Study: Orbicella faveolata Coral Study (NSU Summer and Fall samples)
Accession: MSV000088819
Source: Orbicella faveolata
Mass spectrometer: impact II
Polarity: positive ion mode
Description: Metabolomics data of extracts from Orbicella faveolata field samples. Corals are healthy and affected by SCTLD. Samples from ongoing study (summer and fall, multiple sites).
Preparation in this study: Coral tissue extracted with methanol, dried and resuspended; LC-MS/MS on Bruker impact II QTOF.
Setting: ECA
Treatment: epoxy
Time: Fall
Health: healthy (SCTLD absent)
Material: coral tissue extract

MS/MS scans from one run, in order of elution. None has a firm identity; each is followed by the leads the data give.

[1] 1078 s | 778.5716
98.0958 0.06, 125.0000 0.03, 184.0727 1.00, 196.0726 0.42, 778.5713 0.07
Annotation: Best ion formula, uncertain: C45H81NO7P+. (p = 0.77).
Assigned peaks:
- m/z 98.0958 C6H12N+
- m/z 196.0726 C6H15NO4P+
- m/z 778.5713 C45H81NO7P+ (precursor)

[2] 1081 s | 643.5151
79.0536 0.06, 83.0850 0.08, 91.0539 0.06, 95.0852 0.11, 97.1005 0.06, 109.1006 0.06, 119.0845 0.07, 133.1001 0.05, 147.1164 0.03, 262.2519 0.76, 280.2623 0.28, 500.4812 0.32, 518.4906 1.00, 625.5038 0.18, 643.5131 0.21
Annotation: [M+H]+ of C36H71N2O5P; a weak lead is CCCCCCCCCC=CCCC=CC(O)C(COP(=O)(O)CCN)NC(=O)CCCCCCCCCCCCCCC or something close to it. (p = 0.58).
Assigned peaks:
- m/z 79.0536 C6H7+
- m/z 83.0850 C6H11+
- m/z 91.0539 C7H7+
- m/z 95.0852 C7H11+
- m/z 97.1005 C7H13+
- m/z 109.1006 C8H13+
- m/z 119.0845 C9H11+
- m/z 133.1001 C10H13+
- m/z 262.2519 C18H32N+
- m/z 280.2623 C18H34NO+
- m/z 500.4812 C34H62NO+
- m/z 518.4906 C34H64NO2+
- m/z 625.5038 C36H70N2O4P+ loss of H2O
- m/z 643.5131 C36H72N2O5P+ (precursor)
Chance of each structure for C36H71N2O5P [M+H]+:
- CCCCCCCCCC=CCCC=CC(O)C(COP(=O)(O)CCN)NC(=O)CCCCCCCCCCCCCCC, p=0.58
- none of these, p=0.42

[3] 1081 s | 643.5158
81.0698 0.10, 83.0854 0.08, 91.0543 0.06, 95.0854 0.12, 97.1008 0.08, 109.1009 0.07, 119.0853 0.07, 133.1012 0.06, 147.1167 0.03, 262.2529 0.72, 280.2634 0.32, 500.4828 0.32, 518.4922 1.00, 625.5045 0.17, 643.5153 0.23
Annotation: [M+H]+ of C36H71N2O5P; a weak lead is CCCCCCCCCC=CCCC=CC(O)C(COP(=O)(O)CCN)NC(=O)CCCCCCCCCCCCCCC or something close to it. (p = 0.58).
Assigned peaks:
- m/z 81.0698 C6H9+
- m/z 83.0854 C6H11+
- m/z 91.0543 C7H7+
- m/z 95.0854 C7H11+
- m/z 97.1008 C7H13+
- m/z 109.1009 C8H13+
- m/z 119.0853 C9H11+
- m/z 133.1012 C10H13+
- m/z 262.2529 C18H32N+
- m/z 280.2634 C18H34NO+
- m/z 500.4828 C34H62NO+
- m/z 518.4922 C34H64NO2+
- m/z 625.5045 C36H70N2O4P+ loss of H2O
- m/z 643.5153 C36H72N2O5P+ (precursor)
Chance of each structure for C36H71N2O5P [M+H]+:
- CCCCCCCCCC=CCCC=CC(O)C(COP(=O)(O)CCN)NC(=O)CCCCCCCCCCCCCCC, p=0.58
- none of these, p=0.42

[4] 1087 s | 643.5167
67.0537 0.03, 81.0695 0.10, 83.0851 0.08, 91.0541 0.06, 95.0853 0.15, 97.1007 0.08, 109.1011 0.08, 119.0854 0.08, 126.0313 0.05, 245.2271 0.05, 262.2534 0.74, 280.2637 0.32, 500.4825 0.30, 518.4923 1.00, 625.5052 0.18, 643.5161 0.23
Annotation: [M+H]+ of C36H71N2O5P; a weak lead is CCCCCCCCCC=CCCC=CC(O)C(COP(=O)(O)CCN)NC(=O)CCCCCCCCCCCCCCC or something close to it. (p = 0.58).
Assigned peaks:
- m/z 81.0695 C6H9+
- m/z 83.0851 C6H11+
- m/z 91.0541 C7H7+
- m/z 95.0853 C7H11+
- m/z 97.1007 C7H13+
- m/z 109.1011 C8H13+
- m/z 119.0854 C9H11+
- m/z 126.0313 C2H9NO3P+
- m/z 245.2271 C18H29+
- m/z 262.2534 C18H32N+
- m/z 280.2637 C18H34NO+
- m/z 500.4825 C34H62NO+
- m/z 518.4923 C34H64NO2+
- m/z 625.5052 C36H70N2O4P+ loss of H2O
- m/z 643.5161 C36H72N2O5P+ (precursor)
Chance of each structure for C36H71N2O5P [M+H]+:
- CCCCCCCCCC=CCCC=CC(O)C(COP(=O)(O)CCN)NC(=O)CCCCCCCCCCCCCCC, p=0.58
- none of these, p=0.42

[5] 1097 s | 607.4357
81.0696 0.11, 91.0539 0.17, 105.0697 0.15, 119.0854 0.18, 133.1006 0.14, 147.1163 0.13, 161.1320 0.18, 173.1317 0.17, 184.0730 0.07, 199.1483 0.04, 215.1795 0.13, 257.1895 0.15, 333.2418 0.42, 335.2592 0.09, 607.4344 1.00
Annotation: Best ion formula, uncertain: C39H59O5+.
Assigned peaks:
- m/z 81.0696 C6H9+
- m/z 91.0539 C7H7+
- m/z 105.0697 C8H9+
- m/z 119.0854 C9H11+
- m/z 133.1006 C10H13+
- m/z 147.1163 C11H15+
- m/z 161.1320 C12H17+
- m/z 173.1317 C13H17+
- m/z 199.1483 C15H19+
- m/z 215.1795 C16H23+
- m/z 257.1895 C18H25O+
- m/z 333.2418 C21H33O3+
- m/z 335.2592 C21H35O3+
- m/z 607.4344 C39H59O5+ (precursor)

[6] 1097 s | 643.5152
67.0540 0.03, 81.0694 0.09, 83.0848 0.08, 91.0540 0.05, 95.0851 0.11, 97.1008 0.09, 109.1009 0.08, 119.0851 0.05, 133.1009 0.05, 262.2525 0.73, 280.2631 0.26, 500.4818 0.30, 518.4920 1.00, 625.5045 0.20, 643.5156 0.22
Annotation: [M+H]+ of C36H71N2O5P; a weak lead is CCCCCCCCCC=CCCC=CC(O)C(COP(=O)(O)CCN)NC(=O)CCCCCCCCCCCCCCC or something close to it. (p = 0.58).
Assigned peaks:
- m/z 81.0694 C6H9+
- m/z 83.0848 C6H11+
- m/z 91.0540 C7H7+
- m/z 95.0851 C7H11+
- m/z 97.1008 C7H13+
- m/z 109.1009 C8H13+
- m/z 119.0851 C9H11+
- m/z 133.1009 C10H13+
- m/z 262.2525 C18H32N+
- m/z 280.2631 C18H34NO+
- m/z 500.4818 C34H62NO+
- m/z 518.4920 C34H64NO2+
- m/z 625.5045 C36H70N2O4P+ loss of H2O
- m/z 643.5156 C36H72N2O5P+ (precursor)
Chance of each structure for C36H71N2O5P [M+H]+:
- CCCCCCCCCC=CCCC=CC(O)C(COP(=O)(O)CCN)NC(=O)CCCCCCCCCCCCCCC, p=0.58
- none of these, p=0.42

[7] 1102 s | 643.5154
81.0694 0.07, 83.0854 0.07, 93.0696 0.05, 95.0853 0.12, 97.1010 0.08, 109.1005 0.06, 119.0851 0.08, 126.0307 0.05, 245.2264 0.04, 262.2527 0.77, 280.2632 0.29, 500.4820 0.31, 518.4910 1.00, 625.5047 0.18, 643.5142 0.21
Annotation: [M+H]+ of C36H71N2O5P; a weak lead is CCCCCCCCCC=CCCC=CC(O)C(COP(=O)(O)CCN)NC(=O)CCCCCCCCCCCCCCC or something close to it. (p = 0.58).
Assigned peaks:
- m/z 81.0694 C6H9+
- m/z 83.0854 C6H11+
- m/z 93.0696 C7H9+
- m/z 95.0853 C7H11+
- m/z 97.1010 C7H13+
- m/z 109.1005 C8H13+
- m/z 119.0851 C9H11+
- m/z 126.0307 C2H9NO3P+
- m/z 262.2527 C18H32N+
- m/z 280.2632 C18H34NO+
- m/z 500.4820 C34H62NO+
- m/z 518.4910 C34H64NO2+
- m/z 625.5047 C36H70N2O4P+ loss of H2O
- m/z 643.5142 C36H72N2O5P+ (precursor)
Chance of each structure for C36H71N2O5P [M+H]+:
- CCCCCCCCCC=CCCC=CC(O)C(COP(=O)(O)CCN)NC(=O)CCCCCCCCCCCCCCC, p=0.58
- none of these, p=0.42

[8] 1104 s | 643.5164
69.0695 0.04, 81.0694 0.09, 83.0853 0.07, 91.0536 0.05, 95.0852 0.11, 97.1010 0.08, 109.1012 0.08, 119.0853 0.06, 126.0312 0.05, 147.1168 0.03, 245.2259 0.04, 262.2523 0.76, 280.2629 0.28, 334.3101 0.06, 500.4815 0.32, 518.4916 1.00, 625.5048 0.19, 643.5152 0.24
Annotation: [M+H]+ of C36H71N2O5P; a weak lead is CCCCCCCCCC=CCCC=CC(O)C(COP(=O)(O)CCN)NC(=O)CCCCCCCCCCCCCCC or something close to it. (p = 0.58).
Assigned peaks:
- m/z 81.0694 C6H9+
- m/z 83.0853 C6H11+
- m/z 91.0536 C7H7+
- m/z 95.0852 C7H11+
- m/z 97.1010 C7H13+
- m/z 109.1012 C8H13+
- m/z 119.0853 C9H11+
- m/z 126.0312 C2H9NO3P+
- m/z 245.2259 C18H29+
- m/z 262.2523 C18H32N+
- m/z 280.2629 C18H34NO+
- m/z 334.3101 C22H40NO+
- m/z 500.4815 C34H62NO+
- m/z 518.4916 C34H64NO2+
- m/z 625.5048 C36H70N2O4P+ loss of H2O
- m/z 643.5152 C36H72N2O5P+ (precursor)
Chance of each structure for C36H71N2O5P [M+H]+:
- CCCCCCCCCC=CCCC=CC(O)C(COP(=O)(O)CCN)NC(=O)CCCCCCCCCCCCCCC, p=0.58
- none of these, p=0.42

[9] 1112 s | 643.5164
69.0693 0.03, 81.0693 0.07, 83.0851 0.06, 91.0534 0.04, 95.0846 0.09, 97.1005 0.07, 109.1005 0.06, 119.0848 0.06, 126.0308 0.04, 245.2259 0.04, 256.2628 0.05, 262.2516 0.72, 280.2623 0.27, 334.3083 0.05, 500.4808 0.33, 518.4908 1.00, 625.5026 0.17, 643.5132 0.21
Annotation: [M+H]+ of C36H71N2O5P; a weak lead is CCCCCCCCCC=CCCC=CC(O)C(COP(=O)(O)CCN)NC(=O)CCCCCCCCCCCCCCC or something close to it. (p = 0.58).
Assigned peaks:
- m/z 81.0693 C6H9+
- m/z 83.0851 C6H11+
- m/z 91.0534 C7H7+
- m/z 95.0846 C7H11+
- m/z 97.1005 C7H13+
- m/z 109.1005 C8H13+
- m/z 119.0848 C9H11+
- m/z 126.0308 C2H9NO3P+
- m/z 256.2628 C16H34NO+
- m/z 262.2516 C18H32N+
- m/z 280.2623 C18H34NO+
- m/z 334.3083 C22H40NO+
- m/z 500.4808 C34H62NO+
- m/z 518.4908 C34H64NO2+
- m/z 625.5026 C36H70N2O4P+ loss of H2O
- m/z 643.5132 C36H72N2O5P+ (precursor)
Chance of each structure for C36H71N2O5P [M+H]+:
- CCCCCCCCCC=CCCC=CC(O)C(COP(=O)(O)CCN)NC(=O)CCCCCCCCCCCCCCC, p=0.58
- none of these, p=0.42

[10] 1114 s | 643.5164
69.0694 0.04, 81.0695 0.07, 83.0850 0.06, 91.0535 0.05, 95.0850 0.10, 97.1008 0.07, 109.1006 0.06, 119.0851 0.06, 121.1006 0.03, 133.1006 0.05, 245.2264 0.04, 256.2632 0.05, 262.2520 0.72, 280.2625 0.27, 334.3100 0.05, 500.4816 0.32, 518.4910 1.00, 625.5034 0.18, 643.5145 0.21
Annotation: [M+H]+ of C36H71N2O5P; a weak lead is CCCCCCCCCC=CCCC=CC(O)C(COP(=O)(O)CCN)NC(=O)CCCCCCCCCCCCCCC or something close to it. (p = 0.58).
Assigned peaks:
- m/z 81.0695 C6H9+
- m/z 83.0850 C6H11+
- m/z 91.0535 C7H7+
- m/z 95.0850 C7H11+
- m/z 97.1008 C7H13+
- m/z 109.1006 C8H13+
- m/z 119.0851 C9H11+
- m/z 133.1006 C10H13+
- m/z 256.2632 C16H34NO+
- m/z 262.2520 C18H32N+
- m/z 280.2625 C18H34NO+
- m/z 334.3100 C22H40NO+
- m/z 500.4816 C34H62NO+
- m/z 518.4910 C34H64NO2+
- m/z 625.5034 C36H70N2O4P+ loss of H2O
- m/z 643.5145 C36H72N2O5P+ (precursor)
Chance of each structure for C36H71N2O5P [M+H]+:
- CCCCCCCCCC=CCCC=CC(O)C(COP(=O)(O)CCN)NC(=O)CCCCCCCCCCCCCCC, p=0.58
- none of these, p=0.42

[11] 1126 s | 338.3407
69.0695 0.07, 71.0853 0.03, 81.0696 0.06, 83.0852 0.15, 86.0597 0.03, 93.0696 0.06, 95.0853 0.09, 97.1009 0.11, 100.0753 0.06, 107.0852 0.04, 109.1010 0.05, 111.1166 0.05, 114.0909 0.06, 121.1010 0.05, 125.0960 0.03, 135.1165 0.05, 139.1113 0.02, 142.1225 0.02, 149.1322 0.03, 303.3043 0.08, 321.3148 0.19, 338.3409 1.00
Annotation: Ion C22H44NO+, likely [M+H]+ of C22H43NO; structure open. Class: Fatty Acyls. (p = 0.95).
Assigned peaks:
- m/z 69.0695 C5H9+
- m/z 71.0853 C5H11+
- m/z 81.0696 C6H9+
- m/z 83.0852 C6H11+
- m/z 86.0597 C4H8NO+
- m/z 93.0696 C7H9+
- m/z 95.0853 C7H11+
- m/z 97.1009 C7H13+
- m/z 100.0753 C5H10NO+
- m/z 107.0852 C8H11+
- m/z 109.1010 C8H13+
- m/z 111.1166 C8H15+
- m/z 114.0909 C6H12NO+
- m/z 121.1010 C9H13+
- m/z 125.0960 C8H13O+
- m/z 135.1165 C10H15+
- m/z 139.1113 C9H15O+
- m/z 142.1225 C8H16NO+
- m/z 149.1322 C11H17+
- m/z 303.3043 C22H39+ loss of H2O + NH3
- m/z 321.3148 C22H41O+ loss of NH3
- m/z 338.3409 C22H44NO+ (precursor)

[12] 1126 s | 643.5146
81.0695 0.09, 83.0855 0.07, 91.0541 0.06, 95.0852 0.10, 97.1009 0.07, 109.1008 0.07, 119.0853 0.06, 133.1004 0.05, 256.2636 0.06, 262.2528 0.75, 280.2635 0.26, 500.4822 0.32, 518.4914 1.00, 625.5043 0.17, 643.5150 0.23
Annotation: [M+H]+ of C36H71N2O5P; a weak lead is CCCCCCCCCC=CCCC=CC(O)C(COP(=O)(O)CCN)NC(=O)CCCCCCCCCCCCCCC or something close to it. (p = 0.58).
Assigned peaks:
- m/z 81.0695 C6H9+
- m/z 83.0855 C6H11+
- m/z 91.0541 C7H7+
- m/z 95.0852 C7H11+
- m/z 97.1009 C7H13+
- m/z 109.1008 C8H13+
- m/z 119.0853 C9H11+
- m/z 133.1004 C10H13+
- m/z 256.2636 C16H34NO+
- m/z 262.2528 C18H32N+
- m/z 280.2635 C18H34NO+
- m/z 500.4822 C34H62NO+
- m/z 518.4914 C34H64NO2+
- m/z 625.5043 C36H70N2O4P+ loss of H2O
- m/z 643.5150 C36H72N2O5P+ (precursor)
Chance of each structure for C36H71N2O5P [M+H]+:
- CCCCCCCCCC=CCCC=CC(O)C(COP(=O)(O)CCN)NC(=O)CCCCCCCCCCCCCCC, p=0.58
- none of these, p=0.42

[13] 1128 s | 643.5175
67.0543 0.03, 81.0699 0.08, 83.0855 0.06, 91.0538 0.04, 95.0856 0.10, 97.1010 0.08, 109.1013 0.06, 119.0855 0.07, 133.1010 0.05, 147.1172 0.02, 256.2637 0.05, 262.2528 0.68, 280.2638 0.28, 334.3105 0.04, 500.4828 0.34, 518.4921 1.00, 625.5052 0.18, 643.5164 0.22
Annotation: [M+H]+ of C36H71N2O5P; a weak lead is CCCCCCCCCC=CCCC=CC(O)C(COP(=O)(O)CCN)NC(=O)CCCCCCCCCCCCCCC or something close to it. (p = 0.58).
Assigned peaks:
- m/z 81.0699 C6H9+
- m/z 83.0855 C6H11+
- m/z 91.0538 C7H7+
- m/z 95.0856 C7H11+
- m/z 97.1010 C7H13+
- m/z 109.1013 C8H13+
- m/z 119.0855 C9H11+
- m/z 133.1010 C10H13+
- m/z 256.2637 C16H34NO+
- m/z 262.2528 C18H32N+
- m/z 280.2638 C18H34NO+
- m/z 334.3105 C22H40NO+
- m/z 500.4828 C34H62NO+
- m/z 518.4921 C34H64NO2+
- m/z 625.5052 C36H70N2O4P+ loss of H2O
- m/z 643.5164 C36H72N2O5P+ (precursor)
Chance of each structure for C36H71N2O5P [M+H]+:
- CCCCCCCCCC=CCCC=CC(O)C(COP(=O)(O)CCN)NC(=O)CCCCCCCCCCCCCCC, p=0.58
- none of these, p=0.42

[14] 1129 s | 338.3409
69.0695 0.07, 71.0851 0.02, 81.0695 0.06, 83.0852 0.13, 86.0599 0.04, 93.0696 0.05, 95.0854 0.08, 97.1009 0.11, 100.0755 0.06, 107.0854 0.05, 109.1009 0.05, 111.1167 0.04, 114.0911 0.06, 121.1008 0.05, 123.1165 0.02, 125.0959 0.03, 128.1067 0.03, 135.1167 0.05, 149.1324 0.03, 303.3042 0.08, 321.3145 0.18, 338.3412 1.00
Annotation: Ion C22H44NO+, likely [M+H]+ of C22H43NO; structure open. Class: Fatty Acyls. (p = 0.95).
Assigned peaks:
- m/z 69.0695 C5H9+
- m/z 71.0851 C5H11+
- m/z 81.0695 C6H9+
- m/z 83.0852 C6H11+
- m/z 86.0599 C4H8NO+
- m/z 93.0696 C7H9+
- m/z 95.0854 C7H11+
- m/z 97.1009 C7H13+
- m/z 100.0755 C5H10NO+
- m/z 107.0854 C8H11+
- m/z 109.1009 C8H13+
- m/z 111.1167 C8H15+
- m/z 114.0911 C6H12NO+
- m/z 121.1008 C9H13+
- m/z 123.1165 C9H15+
- m/z 125.0959 C8H13O+
- m/z 128.1067 C7H14NO+
- m/z 135.1167 C10H15+
- m/z 149.1324 C11H17+
- m/z 303.3042 C22H39+ loss of H2O + NH3
- m/z 321.3145 C22H41O+ loss of NH3
- m/z 338.3412 C22H44NO+ (precursor)

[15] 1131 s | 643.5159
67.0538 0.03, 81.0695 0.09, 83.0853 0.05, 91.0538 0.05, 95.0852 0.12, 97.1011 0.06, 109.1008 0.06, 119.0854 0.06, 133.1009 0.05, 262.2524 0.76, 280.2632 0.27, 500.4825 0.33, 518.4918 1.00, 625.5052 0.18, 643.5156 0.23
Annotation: [M+H]+ of C36H71N2O5P; a weak lead is CCCCCCCCCC=CCCC=CC(O)C(COP(=O)(O)CCN)NC(=O)CCCCCCCCCCCCCCC or something close to it. (p = 0.58).
Assigned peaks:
- m/z 81.0695 C6H9+
- m/z 83.0853 C6H11+
- m/z 91.0538 C7H7+
- m/z 95.0852 C7H11+
- m/z 97.1011 C7H13+
- m/z 109.1008 C8H13+
- m/z 119.0854 C9H11+
- m/z 133.1009 C10H13+
- m/z 262.2524 C18H32N+
- m/z 280.2632 C18H34NO+
- m/z 500.4825 C34H62NO+
- m/z 518.4918 C34H64NO2+
- m/z 625.5052 C36H70N2O4P+ loss of H2O
- m/z 643.5156 C36H72N2O5P+ (precursor)
Chance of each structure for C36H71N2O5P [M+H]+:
- CCCCCCCCCC=CCCC=CC(O)C(COP(=O)(O)CCN)NC(=O)CCCCCCCCCCCCCCC, p=0.58
- none of these, p=0.42

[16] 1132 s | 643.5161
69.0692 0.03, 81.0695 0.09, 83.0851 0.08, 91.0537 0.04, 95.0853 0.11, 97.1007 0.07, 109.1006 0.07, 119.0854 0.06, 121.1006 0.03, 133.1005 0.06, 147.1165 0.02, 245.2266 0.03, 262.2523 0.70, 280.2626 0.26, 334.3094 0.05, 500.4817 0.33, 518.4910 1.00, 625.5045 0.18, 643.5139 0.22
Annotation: [M+H]+ of C36H71N2O5P; a weak lead is CCCCCCCCCC=CCCC=CC(O)C(COP(=O)(O)CCN)NC(=O)CCCCCCCCCCCCCCC or something close to it. (p = 0.58).
Assigned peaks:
- m/z 81.0695 C6H9+
- m/z 83.0851 C6H11+
- m/z 95.0853 C7H11+
- m/z 97.1007 C7H13+
- m/z 109.1006 C8H13+
- m/z 119.0854 C9H11+
- m/z 133.1005 C10H13+
- m/z 262.2523 C18H32N+
- m/z 280.2626 C18H34NO+
- m/z 334.3094 C22H40NO+
- m/z 500.4817 C34H62NO+
- m/z 518.4910 C34H64NO2+
- m/z 625.5045 C36H70N2O4P+ loss of H2O
- m/z 643.5139 C36H72N2O5P+ (precursor)
Chance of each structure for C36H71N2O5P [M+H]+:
- CCCCCCCCCC=CCCC=CC(O)C(COP(=O)(O)CCN)NC(=O)CCCCCCCCCCCCCCC, p=0.58
- none of these, p=0.42

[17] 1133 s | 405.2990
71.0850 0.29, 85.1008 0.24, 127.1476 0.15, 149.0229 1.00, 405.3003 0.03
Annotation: [M+H]+ of C25H40O4; a weak lead is 2-O-(6-methylheptyl) 1-O-nonyl benzene-1,2-dicarboxylate, CCCCCCCCCOC(=O)c1ccccc1C(=O)OCCCCCC(C)C or something close to it. Class: Benzene and substituted derivatives. (p = 0.52).
Assigned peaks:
- m/z 71.0850 C5H11+
- m/z 85.1008 C6H13+
- m/z 127.1476 C9H19+
- m/z 149.0229 C8H5O3+
- m/z 405.3003 C25H41O4+ (precursor)

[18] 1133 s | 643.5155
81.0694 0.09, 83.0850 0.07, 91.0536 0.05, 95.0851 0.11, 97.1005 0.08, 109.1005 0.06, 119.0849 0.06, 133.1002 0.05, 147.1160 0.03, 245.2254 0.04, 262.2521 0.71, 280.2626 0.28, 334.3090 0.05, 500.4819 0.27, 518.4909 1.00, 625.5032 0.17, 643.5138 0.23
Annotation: [M+H]+ of C36H71N2O5P; a weak lead is CCCCCCCCCC=CCCC=CC(O)C(COP(=O)(O)CCN)NC(=O)CCCCCCCCCCCCCCC or something close to it. (p = 0.58).
Assigned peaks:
- m/z 81.0694 C6H9+
- m/z 83.0850 C6H11+
- m/z 91.0536 C7H7+
- m/z 95.0851 C7H11+
- m/z 97.1005 C7H13+
- m/z 109.1005 C8H13+
- m/z 119.0849 C9H11+
- m/z 133.1002 C10H13+
- m/z 245.2254 C18H29+
- m/z 262.2521 C18H32N+
- m/z 280.2626 C18H34NO+
- m/z 334.3090 C22H40NO+
- m/z 500.4819 C34H62NO+
- m/z 518.4909 C34H64NO2+
- m/z 625.5032 C36H70N2O4P+ loss of H2O
- m/z 643.5138 C36H72N2O5P+ (precursor)
Chance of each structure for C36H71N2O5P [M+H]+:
- CCCCCCCCCC=CCCC=CC(O)C(COP(=O)(O)CCN)NC(=O)CCCCCCCCCCCCCCC, p=0.58
- none of these, p=0.42

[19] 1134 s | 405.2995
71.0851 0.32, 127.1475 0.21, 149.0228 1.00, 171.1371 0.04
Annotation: Ion C25H41O4+, likely [M+H]+ of C25H40O4; structure open. Class: Benzene and substituted derivatives. (p = 0.75).
Assigned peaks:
- m/z 71.0851 C5H11+
- m/z 127.1475 C9H19+
- m/z 149.0228 C8H5O3+
Chance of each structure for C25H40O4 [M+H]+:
- CC(C)CCCCCCOC(=O)c1ccccc1C(=O)OCCCCCC(C)C, p=0.07
- 2-O-nonyl 1-O-octyl benzene-1,2-dicarboxylate, CCCCCCCCCOC(=O)c1ccccc1C(=O)OCCCCCCCC, p=0.03
- 2-O-(7-methyloctyl) 1-O-octyl benzene-1,2-dicarboxylate, CCCCCCCCOC(=O)c1ccccc1C(=O)OCCCCCCC(C)C, p=0.03
- 1-O-butyl 2-O-tridecyl benzene-1,2-dicarboxylate, CCCCCCCCCCCCCOC(=O)c1ccccc1C(=O)OCCCC, p=0.03
- none of these, p=0.84

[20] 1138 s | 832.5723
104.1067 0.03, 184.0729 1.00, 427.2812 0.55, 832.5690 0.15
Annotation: Best ion formula, uncertain: C44H83NO11P+. A better scan would help confirm this. (p = 0.83)

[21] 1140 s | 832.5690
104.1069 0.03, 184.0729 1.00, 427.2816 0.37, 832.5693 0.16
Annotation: Ion C44H83NO11P+, likely [M+H]+ of C44H82NO11P; structure open. Class: Glycerophospholipids. (p = 0.82).
Chance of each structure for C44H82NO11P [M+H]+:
- p-isopgf2-pc, CCCCCCCCCCCCCCCC(=O)OCC(COP(=O)([O-])OCC[N+](C)(C)C)OC(=O)CCCC=CCC1C(O)CC(O)C1C=CC(O)CCCCC, p=0.30
- CCC=CCC(O)C=CC1OC(O)CC(O)C1CC=CCCCC(=O)OC(COCCCCCCCCCCCCCCCC)COP(=O)([O-])OCC[N+](C)(C)C, p=0.05
- CCCCCCCCCCCCCCC=COC(COC(=O)CCCCC(=O)CC1C(O)CC(O)C1C=CC(O)CCCCC)COP(=O)([O-])OCC[N+](C)(C)C, p=0.04
- CCCCCCCCCCCCCCCCOCC(COP(=O)([O-])OCC[N+](C)(C)C)OC(=O)CCCC=CCC1C2CC(OO2)C1C=CC(CCCCC)OO, p=0.04
- CCCCCCCCCCCCCCC=COCC(COP(=O)([O-])OCC[N+](C)(C)C)OC(=O)CCCCC(=O)CC1C(O)CC(O)C1C=CC(O)CCCCC, p=0.03
- none of these, p=0.54

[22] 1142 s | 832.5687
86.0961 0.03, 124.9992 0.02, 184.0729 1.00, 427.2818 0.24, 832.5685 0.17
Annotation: Ion C44H83NO11P+, likely [M+H]+ of C44H82NO11P; structure open. Class: Glycerophospholipids. (p = 0.87).
Chance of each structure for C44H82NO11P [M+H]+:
- p-isopgf2-pc, CCCCCCCCCCCCCCCC(=O)OCC(COP(=O)([O-])OCC[N+](C)(C)C)OC(=O)CCCC=CCC1C(O)CC(O)C1C=CC(O)CCCCC, p=0.30
- CCCCCCCCCCCCCCC=COC(COC(=O)CCCCC(=O)CC1C(O)CC(O)C1C=CC(O)CCCCC)COP(=O)([O-])OCC[N+](C)(C)C, p=0.07
- CCC=CCC(O)C=CC1OC(O)CC(O)C1CC=CCCCC(=O)OC(COCCCCCCCCCCCCCCCC)COP(=O)([O-])OCC[N+](C)(C)C, p=0.06
- CCCCCCCCCCCCCCCCOCC(COP(=O)([O-])OCC[N+](C)(C)C)OC(=O)CCCC=CCC1C2CC(OO2)C1C=CC(CCCCC)OO, p=0.06
- CCCCCCCCCCCCCCC=COCC(COP(=O)([O-])OCC[N+](C)(C)C)OC(=O)CCCCC(=O)CC1C(O)CC(O)C1C=CC(O)CCCCC, p=0.05
- none of these, p=0.46
